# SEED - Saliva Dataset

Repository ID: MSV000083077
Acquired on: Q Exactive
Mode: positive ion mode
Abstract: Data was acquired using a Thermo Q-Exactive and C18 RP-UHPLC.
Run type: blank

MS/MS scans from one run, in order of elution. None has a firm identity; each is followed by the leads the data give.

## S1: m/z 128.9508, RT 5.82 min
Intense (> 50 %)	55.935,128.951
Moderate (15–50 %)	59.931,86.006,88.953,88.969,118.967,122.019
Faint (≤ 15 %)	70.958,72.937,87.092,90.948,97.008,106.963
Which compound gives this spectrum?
Likely inorganic or metal-containing ion. (p = 0.80)

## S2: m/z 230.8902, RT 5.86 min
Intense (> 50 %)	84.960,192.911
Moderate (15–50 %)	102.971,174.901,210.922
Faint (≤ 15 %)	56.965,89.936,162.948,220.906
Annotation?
Likely inorganic or metal-containing ion. (p = 0.80)

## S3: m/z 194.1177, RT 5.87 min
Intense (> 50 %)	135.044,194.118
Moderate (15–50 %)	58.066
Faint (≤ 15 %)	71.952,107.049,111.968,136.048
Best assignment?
Fragments: 135.044 C8H7O2+, 58.066 C3H8N+. Tentatively (4-carboxyphenyl)methyl-trimethylazanium, C[N+](C)(C)Cc1ccc(C(=O)O)cc1 (C11H16NO2, [M]+). (p = 0.58).
Possible structures for C11H16NO2 [M]+ (probability): (4-carboxyphenyl)methyl-trimethylazanium, C[N+](C)(C)Cc1ccc(C(=O)O)cc1: 0.58; (3-carboxyphenyl)methyl-trimethylazanium, C[N+](C)(C)Cc1cccc(C(=O)O)c1: 0.06; something else: 0.36

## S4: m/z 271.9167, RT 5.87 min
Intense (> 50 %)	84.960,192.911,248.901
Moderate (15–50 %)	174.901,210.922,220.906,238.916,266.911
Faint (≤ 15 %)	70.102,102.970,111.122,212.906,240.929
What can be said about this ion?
Likely inorganic or metal-containing ion. (p = 0.80)

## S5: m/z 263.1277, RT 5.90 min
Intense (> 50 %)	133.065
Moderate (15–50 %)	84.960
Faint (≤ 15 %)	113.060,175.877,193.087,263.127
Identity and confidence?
Tentative composition C15H19O4+. (p = 0.87)

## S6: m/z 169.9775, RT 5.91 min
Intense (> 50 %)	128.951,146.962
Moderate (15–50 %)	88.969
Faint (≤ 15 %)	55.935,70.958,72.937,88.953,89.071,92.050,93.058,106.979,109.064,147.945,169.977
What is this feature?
Likely inorganic or metal-containing ion. (p = 0.80)

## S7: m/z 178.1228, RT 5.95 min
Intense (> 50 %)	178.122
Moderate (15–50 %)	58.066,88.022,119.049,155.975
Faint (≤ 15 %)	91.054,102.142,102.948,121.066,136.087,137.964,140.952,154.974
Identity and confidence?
Peaks explained: 119.049 C8H7O+, 91.054 C7H7+, 58.066 C3H8N+. Ion formula C11H16NO+; adduct and structure open.

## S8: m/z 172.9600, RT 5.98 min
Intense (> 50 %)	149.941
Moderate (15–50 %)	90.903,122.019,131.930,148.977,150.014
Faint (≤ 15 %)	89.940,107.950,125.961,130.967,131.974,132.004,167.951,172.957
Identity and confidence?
Likely inorganic or metal-containing ion. (p = 0.80)
